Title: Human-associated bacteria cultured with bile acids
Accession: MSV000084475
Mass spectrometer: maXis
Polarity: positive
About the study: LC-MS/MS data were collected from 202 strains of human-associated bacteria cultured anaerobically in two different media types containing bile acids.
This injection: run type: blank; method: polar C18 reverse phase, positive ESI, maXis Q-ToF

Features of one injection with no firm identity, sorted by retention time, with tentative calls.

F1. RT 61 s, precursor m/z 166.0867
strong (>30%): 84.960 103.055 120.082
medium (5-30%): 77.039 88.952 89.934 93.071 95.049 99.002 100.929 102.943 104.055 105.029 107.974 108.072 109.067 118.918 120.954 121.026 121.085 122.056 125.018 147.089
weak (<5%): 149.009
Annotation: Composition C9H12NO2+; not identified further. This scan alone may not settle the call.

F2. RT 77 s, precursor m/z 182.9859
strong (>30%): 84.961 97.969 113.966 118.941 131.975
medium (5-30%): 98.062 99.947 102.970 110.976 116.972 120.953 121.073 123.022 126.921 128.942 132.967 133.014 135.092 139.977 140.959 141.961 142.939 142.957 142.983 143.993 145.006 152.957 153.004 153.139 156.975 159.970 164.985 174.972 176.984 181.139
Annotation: Likely inorganic or metal-containing ion. Estimated probability 0.65.

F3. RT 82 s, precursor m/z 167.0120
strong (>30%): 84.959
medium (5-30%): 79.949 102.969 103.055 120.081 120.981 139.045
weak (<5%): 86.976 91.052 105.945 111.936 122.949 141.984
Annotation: Likely inorganic or metal-containing ion. Estimated probability 0.80.

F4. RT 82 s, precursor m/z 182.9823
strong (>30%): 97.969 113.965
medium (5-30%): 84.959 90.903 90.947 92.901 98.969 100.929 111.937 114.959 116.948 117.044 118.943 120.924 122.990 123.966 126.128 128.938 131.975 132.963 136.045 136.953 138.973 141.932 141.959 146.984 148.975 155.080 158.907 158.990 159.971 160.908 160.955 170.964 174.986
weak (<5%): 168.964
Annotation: Likely inorganic or metal-containing ion. Estimated probability 0.65.

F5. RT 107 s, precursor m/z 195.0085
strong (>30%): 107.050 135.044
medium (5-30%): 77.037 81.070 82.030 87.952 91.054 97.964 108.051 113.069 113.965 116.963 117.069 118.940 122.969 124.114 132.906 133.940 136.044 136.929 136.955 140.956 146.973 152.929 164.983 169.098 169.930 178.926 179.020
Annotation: By mass alone: 91.054 C7H7+.

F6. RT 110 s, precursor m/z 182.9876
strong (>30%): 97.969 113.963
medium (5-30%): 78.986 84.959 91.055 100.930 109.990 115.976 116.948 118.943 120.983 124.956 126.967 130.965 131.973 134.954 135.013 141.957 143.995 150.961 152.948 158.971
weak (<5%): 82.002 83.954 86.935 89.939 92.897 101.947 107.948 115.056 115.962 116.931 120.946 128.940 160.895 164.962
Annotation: Likely inorganic or metal-containing ion. Estimated probability 0.65.

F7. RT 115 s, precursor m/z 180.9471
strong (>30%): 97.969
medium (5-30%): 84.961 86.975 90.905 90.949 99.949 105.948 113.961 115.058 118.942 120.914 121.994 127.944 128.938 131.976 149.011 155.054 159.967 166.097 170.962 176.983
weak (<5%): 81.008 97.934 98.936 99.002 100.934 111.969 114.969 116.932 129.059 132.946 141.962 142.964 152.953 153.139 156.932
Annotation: Likely inorganic or metal-containing ion. Estimated probability 0.65.

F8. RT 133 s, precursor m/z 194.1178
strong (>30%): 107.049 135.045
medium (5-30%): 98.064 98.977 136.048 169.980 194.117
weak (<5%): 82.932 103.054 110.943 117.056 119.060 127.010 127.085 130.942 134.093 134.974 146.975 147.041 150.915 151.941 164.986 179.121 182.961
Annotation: Composition C11H16NO2+; not identified further. This scan alone may not settle the call. Estimated probability 0.98.
Peaks:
- 107.049 C7H7O+ (loss of C4H9NO)
- 135.045 C8H7O2+ (loss of C3H9N)
- 194.117 C11H16NO2+ precursor
Possible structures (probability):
- (4-carboxyphenyl)methyl-trimethylazanium, C[N+](C)(C)Cc1ccc(C(=O)O)cc1 as [M]+: 0.13
- 2-phenyl-2-(trimethylazaniumyl)acetate, C[N+](C)(C)C(C(=O)[O-])c1ccccc1 as [M+H]+: 0.03
- C[N+](C)(C)CC(=O)c1ccc(O)cc1 as [M]+ (in silico): 0.03
- something else: 0.81

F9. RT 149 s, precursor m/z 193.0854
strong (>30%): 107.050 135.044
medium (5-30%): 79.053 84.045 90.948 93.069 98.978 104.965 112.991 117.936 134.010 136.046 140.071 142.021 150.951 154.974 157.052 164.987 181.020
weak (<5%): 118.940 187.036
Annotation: C11H13O3+; most likely C11H12O3 as [M+H]+. No structure assigned. This scan alone may not settle the call. Estimated probability 0.79.
Peaks:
- 93.069 C7H9+ (loss of C4H4O3)
- 107.050 C7H7O+ (loss of C4H6O2)
- 135.044 C8H7O2+ (loss of C3H6O)
Possible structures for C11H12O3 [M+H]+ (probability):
- Piperonyl acetone, CC(=O)CCc1ccc2c(c1)OCO2: 0.21
- 2,2-dimethyl-4H-1,3-benzodioxine-6-carbaldehyde, CC1(C)OCc2cc(C=O)ccc2O1: 0.07
- something else: 0.72

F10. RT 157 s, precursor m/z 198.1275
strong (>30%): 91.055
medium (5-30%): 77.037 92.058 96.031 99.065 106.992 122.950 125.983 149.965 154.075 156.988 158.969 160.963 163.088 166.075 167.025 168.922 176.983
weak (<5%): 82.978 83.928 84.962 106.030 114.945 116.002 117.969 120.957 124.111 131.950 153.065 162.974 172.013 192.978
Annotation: Ion formula probably C14H16N+. Estimated probability 0.87.
Peaks:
- 91.055 C7H7+ (loss of C7H9N)

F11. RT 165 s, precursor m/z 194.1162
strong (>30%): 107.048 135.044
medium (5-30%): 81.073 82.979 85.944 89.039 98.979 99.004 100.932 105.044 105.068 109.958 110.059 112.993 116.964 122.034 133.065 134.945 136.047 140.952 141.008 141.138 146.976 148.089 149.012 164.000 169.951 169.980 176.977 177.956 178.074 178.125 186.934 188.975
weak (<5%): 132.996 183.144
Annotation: By mass alone: 122.034 C5H4N3O+, 89.039 C7H5+.

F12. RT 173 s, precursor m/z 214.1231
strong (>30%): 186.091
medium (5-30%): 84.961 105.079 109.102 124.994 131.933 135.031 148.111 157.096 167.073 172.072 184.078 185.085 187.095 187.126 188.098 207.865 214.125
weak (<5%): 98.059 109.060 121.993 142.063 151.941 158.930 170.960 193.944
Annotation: Ion formula probably C14H16NO+. Estimated probability 0.87.
Peaks:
- 148.111 C10H14N+ (loss of C4H2O)
- 186.091 C12H12NO+ (loss of C2H4)

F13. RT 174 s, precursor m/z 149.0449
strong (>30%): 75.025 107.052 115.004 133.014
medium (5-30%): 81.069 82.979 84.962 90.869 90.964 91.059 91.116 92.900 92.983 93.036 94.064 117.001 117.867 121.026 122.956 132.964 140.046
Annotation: Ion formula probably C6H13S2+. This scan alone may not settle the call. Much of the strong signal is not assigned to this ion.

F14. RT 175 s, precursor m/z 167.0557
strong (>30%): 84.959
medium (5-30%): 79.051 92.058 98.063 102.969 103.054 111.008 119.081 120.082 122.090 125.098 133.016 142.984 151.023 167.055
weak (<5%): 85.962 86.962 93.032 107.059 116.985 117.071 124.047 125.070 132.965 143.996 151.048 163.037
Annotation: By mass alone: 103.054 C8H7+.

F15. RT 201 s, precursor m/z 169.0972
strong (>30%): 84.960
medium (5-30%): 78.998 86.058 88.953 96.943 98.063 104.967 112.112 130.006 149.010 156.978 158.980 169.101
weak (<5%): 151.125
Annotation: C8H13N2O2+; most likely C8H12N2O2 as [M+H]+. No structure assigned. Much of the strong signal is not assigned to this ion.
